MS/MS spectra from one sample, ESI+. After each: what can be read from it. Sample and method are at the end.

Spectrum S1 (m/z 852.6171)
667.6041 : 100 [C45H79O3+ (loss of C3H8NO6P)];
668.6068 : 52;
184.0524 : 22;
669.6136 : 15;
85.0661 : 8;
665.5941 : 7;
71.0482 : 6 [C4H7O+];
666.5875 : 6;
113.1015 : 5;
155.1535 : 5;
849.5873 : 5;
141.1378 : 5;
327.3137 : 4;
323.2614 : 4;
850.6642 : 4;
428.3115 : 4;
425.2941 : 4;
313.2694 : 3;
849.7265 : 3;
133.0710 : 3;
415.3120 : 3;
128.1195 : 3;
117.0407 : 2;
625.4215 : 2;
670.6107 : 2;
355.1840 : 2;
255.1986 : 2;
105.0386 : 2
Interpretation: Tentative composition C48H87NO9P+. Elutes at 494 s.

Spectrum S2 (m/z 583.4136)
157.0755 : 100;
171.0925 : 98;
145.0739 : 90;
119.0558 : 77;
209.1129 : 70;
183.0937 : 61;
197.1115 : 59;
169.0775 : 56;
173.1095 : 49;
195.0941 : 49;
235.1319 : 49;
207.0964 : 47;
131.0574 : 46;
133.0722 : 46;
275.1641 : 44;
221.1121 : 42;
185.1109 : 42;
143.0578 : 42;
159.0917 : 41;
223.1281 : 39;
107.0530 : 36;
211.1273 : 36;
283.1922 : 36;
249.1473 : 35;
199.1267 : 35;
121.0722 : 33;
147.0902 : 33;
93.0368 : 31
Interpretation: By mass alone: 159.0917 C10H11N2+, 157.0755 C10H9N2+. Commonly read as 159.0917 (tryptophan immonium), though other structures fit. Elutes at 495 s.

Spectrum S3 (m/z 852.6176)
667.6042 : 100 [C45H79O3+ (loss of C3H8NO6P)];
668.6062 : 53;
184.0512 : 19 [C12H8O2+•];
669.6078 : 8;
665.5807 : 7;
428.3118 : 5;
425.2955 : 5;
183.1877 : 4;
141.1346 : 4;
197.2051 : 4;
666.5884 : 4;
85.0649 : 4;
169.1733 : 4;
71.0474 : 4;
850.7280 : 3;
253.2698 : 3;
113.1010 : 3;
407.2852 : 3;
849.6024 : 3;
429.3074 : 3;
154.9865 : 3;
850.6613 : 2;
791.5837 : 2;
309.3022 : 2;
426.3036 : 2;
99.0839 : 2;
795.5298 : 2;
81.0328 : 2
Interpretation: Tentative composition C48H87NO9P+. Elutes at 496 s.

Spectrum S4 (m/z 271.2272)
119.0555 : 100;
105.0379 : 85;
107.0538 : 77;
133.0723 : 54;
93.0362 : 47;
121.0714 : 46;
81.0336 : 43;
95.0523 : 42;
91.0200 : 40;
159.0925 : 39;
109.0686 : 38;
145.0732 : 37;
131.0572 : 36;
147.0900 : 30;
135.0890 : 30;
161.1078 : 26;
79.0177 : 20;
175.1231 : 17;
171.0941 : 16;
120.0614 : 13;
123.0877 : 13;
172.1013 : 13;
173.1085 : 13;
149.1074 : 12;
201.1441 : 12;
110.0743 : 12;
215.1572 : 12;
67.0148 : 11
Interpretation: Not annotated. Elutes at 500 s.

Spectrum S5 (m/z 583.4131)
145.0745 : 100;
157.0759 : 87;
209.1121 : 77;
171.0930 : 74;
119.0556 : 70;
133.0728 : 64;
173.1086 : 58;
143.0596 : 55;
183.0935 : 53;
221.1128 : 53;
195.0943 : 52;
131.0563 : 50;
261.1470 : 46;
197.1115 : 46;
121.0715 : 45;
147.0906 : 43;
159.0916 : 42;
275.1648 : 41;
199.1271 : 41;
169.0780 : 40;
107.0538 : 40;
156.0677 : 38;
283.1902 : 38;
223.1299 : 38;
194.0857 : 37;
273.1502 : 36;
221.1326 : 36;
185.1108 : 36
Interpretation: By mass alone: 159.0916 C10H11N2+, 157.0759 C10H9N2+. Commonly read as 159.0916 (tryptophan immonium), though other structures fit. Elutes at 506 s.

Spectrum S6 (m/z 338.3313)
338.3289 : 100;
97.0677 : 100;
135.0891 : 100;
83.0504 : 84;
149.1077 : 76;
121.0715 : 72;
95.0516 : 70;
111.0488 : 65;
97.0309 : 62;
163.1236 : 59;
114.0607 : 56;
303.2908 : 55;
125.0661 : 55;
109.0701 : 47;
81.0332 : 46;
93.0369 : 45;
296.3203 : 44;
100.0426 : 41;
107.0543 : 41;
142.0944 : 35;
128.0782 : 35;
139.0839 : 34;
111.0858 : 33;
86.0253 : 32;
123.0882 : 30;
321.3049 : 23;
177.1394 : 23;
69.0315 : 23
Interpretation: Losses from the precursor: NH3 to 321.3049, C2H2O to 296.3203. By mass alone: 81.0332 C5H5O+. Elutes at 522 s.

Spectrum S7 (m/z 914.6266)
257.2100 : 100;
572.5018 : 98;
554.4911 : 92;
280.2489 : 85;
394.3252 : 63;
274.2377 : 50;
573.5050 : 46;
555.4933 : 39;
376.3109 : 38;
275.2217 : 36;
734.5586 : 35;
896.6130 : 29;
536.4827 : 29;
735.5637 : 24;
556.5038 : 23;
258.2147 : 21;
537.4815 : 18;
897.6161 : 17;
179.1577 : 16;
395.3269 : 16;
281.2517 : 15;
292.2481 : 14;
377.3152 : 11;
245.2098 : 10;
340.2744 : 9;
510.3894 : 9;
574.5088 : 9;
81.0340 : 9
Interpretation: Losses from the precursor: H2O to 896.6130. By mass alone: 81.0340 C5H5O+. Elutes at 524 s.

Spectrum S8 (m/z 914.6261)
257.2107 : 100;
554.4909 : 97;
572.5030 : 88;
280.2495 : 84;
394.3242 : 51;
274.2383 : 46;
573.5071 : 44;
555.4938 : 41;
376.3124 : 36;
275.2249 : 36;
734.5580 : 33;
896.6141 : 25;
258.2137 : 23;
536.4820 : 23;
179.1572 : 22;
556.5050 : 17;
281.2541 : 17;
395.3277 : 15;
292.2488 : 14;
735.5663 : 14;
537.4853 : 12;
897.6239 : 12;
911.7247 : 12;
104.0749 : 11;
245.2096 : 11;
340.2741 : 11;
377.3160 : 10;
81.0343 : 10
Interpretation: Losses from the precursor: H2O to 896.6141. Elutes at 525 s.

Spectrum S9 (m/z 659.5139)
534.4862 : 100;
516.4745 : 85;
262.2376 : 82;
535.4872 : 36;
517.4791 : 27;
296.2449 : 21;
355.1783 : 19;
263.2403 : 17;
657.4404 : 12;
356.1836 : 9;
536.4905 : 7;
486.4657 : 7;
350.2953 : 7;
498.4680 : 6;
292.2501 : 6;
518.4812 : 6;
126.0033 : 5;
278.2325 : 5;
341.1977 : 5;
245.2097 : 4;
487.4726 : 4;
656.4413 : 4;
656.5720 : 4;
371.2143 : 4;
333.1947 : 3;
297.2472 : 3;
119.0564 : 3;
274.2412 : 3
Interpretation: Ranked ion formulas (unconfirmed): C36H72N2O6P+ (78% of fragment height). Elutes at 525 s.

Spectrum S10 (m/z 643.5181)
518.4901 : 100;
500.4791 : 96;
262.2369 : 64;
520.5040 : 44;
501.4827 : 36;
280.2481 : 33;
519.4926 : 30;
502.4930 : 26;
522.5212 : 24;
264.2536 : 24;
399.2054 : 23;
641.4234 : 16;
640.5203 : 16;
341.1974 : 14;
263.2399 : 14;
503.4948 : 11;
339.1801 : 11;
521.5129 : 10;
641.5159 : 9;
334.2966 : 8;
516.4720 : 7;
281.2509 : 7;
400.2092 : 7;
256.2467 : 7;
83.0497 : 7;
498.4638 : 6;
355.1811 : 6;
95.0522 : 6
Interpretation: By mass alone: 83.0497 C5H7O+. Elutes at 528 s.

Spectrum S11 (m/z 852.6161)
667.6029 : 100 [C45H79O3+ (loss of C3H8NO6P)];
668.6079 : 54 [C45H80O3+•];
184.0514 : 20;
669.6104 : 14;
665.5857 : 11;
71.0478 : 10;
85.0658 : 9;
428.3066 : 7;
666.5909 : 7;
99.0837 : 6;
155.1539 : 6;
113.1014 : 4;
309.3023 : 4;
425.2915 : 4;
850.6682 : 3;
81.0328 : 3;
141.1361 : 3;
323.2618 : 3;
852.6121 : 3 [C48H87NO9P+ precursor];
850.7286 : 3;
127.1196 : 3;
426.2933 : 3;
407.2859 : 3;
321.3047 : 3;
327.3223 : 3;
849.5803 : 3;
215.1584 : 3;
670.6111 : 3
Interpretation: Tentative composition C48H87NO9P+. Elutes at 530 s.

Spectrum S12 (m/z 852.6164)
667.6044 : 100 [C45H79O3+ (loss of C3H8NO6P)];
668.6071 : 45;
184.0507 : 17;
669.6119 : 10;
428.3063 : 8;
665.5869 : 7 [C45H77O3+ (loss of C3H10NO6P)];
127.1184 : 6;
113.1035 : 5;
99.0843 : 5;
85.0655 : 5 [C5H9O+];
141.1373 : 4;
666.5900 : 4;
850.7029 : 3;
429.3150 : 3;
425.3020 : 3;
687.4808 : 3;
71.0487 : 3;
323.2658 : 3;
154.9868 : 3;
253.2762 : 3;
415.3162 : 3;
309.3044 : 2;
670.6143 : 2;
183.1886 : 2;
321.3010 : 2;
849.5671 : 2;
407.2792 : 2;
128.1159 : 2
Interpretation: Tentative composition C48H87NO9P+. Elutes at 532 s.

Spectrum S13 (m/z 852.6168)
667.6036 : 100 [C45H79O3+ (loss of C3H8NO6P)];
668.6079 : 50 [C45H80O3+•];
184.0513 : 22;
665.5869 : 13 [C45H77O3+ (loss of C3H10NO6P)];
669.6095 : 9;
85.0665 : 7;
428.3151 : 7;
99.0851 : 6;
666.5881 : 6;
687.4771 : 4;
127.1180 : 4;
850.5944 : 4;
71.0482 : 4;
183.1896 : 4;
253.2722 : 3;
309.3103 : 3;
426.3014 : 3;
321.3029 : 3;
113.1015 : 3;
141.1384 : 3;
429.3142 : 3;
155.1516 : 3;
415.3184 : 2;
852.6211 : 2 [C48H87NO9P+ precursor];
119.0529 : 2;
849.7198 : 2;
670.6165 : 2;
97.0694 : 2
Interpretation: Tentative composition C48H87NO9P+. Elutes at 533 s.

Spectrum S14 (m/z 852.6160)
667.6037 : 100 [C45H79O3+ (loss of C3H8NO6P)];
668.6088 : 52 [C41H83NO3P+ (loss of C7H4O6)];
184.0509 : 18 [C12H8O2+•];
687.4849 : 15;
669.6096 : 13;
665.5867 : 12;
428.3093 : 9;
85.0669 : 6;
71.0487 : 6 [C4H7O+];
688.4893 : 5;
127.1179 : 5;
113.1021 : 4;
141.1379 : 4;
425.2966 : 4;
327.3198 : 3;
666.5934 : 3;
426.3058 : 3;
850.5751 : 3;
183.1870 : 3;
197.2046 : 3;
328.3177 : 3;
850.6743 : 2;
155.1552 : 2;
105.0365 : 2;
99.0819 : 2;
512.3322 : 2;
86.0687 : 2;
321.3057 : 2
Interpretation: Tentative composition C48H87NO9P+. Elutes at 535 s.

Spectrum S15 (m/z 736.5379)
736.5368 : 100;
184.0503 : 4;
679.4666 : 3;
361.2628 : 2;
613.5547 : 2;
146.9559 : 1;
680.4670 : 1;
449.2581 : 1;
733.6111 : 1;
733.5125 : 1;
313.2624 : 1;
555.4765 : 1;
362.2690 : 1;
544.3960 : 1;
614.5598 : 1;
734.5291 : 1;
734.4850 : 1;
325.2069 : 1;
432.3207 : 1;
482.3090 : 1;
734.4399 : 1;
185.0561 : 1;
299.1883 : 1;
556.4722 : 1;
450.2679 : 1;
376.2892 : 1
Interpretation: Tentative composition C40H75NNaO9+. Another ion of the same compound would help confirm this. Elutes at 542 s.

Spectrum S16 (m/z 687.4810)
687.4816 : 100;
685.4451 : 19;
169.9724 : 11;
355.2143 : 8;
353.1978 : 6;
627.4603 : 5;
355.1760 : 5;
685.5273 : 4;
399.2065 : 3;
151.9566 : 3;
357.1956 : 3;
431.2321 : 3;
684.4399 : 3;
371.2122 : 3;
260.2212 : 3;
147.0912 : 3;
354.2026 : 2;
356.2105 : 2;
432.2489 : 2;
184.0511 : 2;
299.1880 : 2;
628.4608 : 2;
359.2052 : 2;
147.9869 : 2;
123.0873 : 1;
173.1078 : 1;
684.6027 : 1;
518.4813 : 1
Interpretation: Losses from the precursor: C2H4O2 to 627.4603. By mass alone: 173.1078 C11H13N2+. Elutes at 544 s.

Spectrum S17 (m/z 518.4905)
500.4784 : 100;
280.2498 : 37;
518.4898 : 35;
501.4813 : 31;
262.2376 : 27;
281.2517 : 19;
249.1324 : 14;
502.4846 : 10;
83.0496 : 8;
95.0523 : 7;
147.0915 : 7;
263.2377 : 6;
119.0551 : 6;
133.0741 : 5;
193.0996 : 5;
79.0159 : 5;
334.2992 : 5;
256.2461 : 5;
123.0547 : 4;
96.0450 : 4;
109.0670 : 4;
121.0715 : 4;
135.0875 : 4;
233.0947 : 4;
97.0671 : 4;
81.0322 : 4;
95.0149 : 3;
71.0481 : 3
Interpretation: Losses from the precursor: H2O to 500.4784. By mass alone: 83.0496 C5H7O+. Elutes at 545 s.

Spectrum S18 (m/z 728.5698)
276.2540 : 100 [C15H34NO3+];
530.4904 : 26;
277.2572 : 23;
272.2435 : 17;
548.5009 : 15;
259.2264 : 15 [C15H31O3+];
368.3075 : 13 [C26H40O+•];
531.4926 : 10;
294.2657 : 10;
710.5590 : 8 [C41H76NO8+ (loss of H2O)];
532.5051 : 7;
549.5049 : 6;
338.2946 : 4;
273.2466 : 4;
350.2965 : 4;
711.5603 : 4;
369.3101 : 3;
247.2260 : 3;
260.2292 : 3;
518.4875 : 3;
147.0908 : 3;
310.2609 : 3;
264.2527 : 3;
533.5096 : 2;
278.2614 : 2;
133.0730 : 2;
295.2678 : 2;
339.1825 : 2
Interpretation: Probably HexCer 35:2;O3, C41H77NO9, as [M+H]+. A better scan would help confirm this. Elutes at 554 s.

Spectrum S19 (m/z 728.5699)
276.2541 : 100 [C15H34NO3+];
530.4911 : 22;
277.2570 : 21;
272.2430 : 17;
259.2264 : 14 [C15H31O3+];
548.5012 : 12;
368.3065 : 12 [C26H40O+•];
294.2656 : 11;
531.4933 : 9;
710.5594 : 7;
532.5049 : 6;
313.2622 : 6;
549.5044 : 6;
711.5638 : 4;
338.2953 : 4;
247.2264 : 4;
369.3097 : 3;
260.2293 : 3;
147.0906 : 3;
350.2938 : 3;
273.2453 : 3;
518.4919 : 3;
310.2614 : 2;
133.0732 : 2;
96.0487 : 2;
264.2535 : 2;
314.2616 : 2;
295.2682 : 2
Interpretation: Probably HexCer 35:2;O3, C41H77NO9, as [M+H]+. A better scan would help confirm this. Elutes at 555 s.

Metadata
Species: Sarcophyton glaucum
MS platform: maXis
Study design: Crude extracts of Sarcophyton soft corals collected around Palau were profiled by LC-MS/MS to explore cembranoid diterpene chemistry. Samples cover two species and genetic clades from several reef sites, alongside reference cembranoid standards and blanks.
Strain: S. glaucum clade F
Material: soft coral crude extract
Method: C18 reverse phase, ESI positive, maXis
Extract: dichloromethane-methanol (1:1)
Setting: Wonder Channel
Latitude and longitude as deposited: 7.18 N, 134.36 E
Data set: Sarcophyton coral samples from Palau
Repository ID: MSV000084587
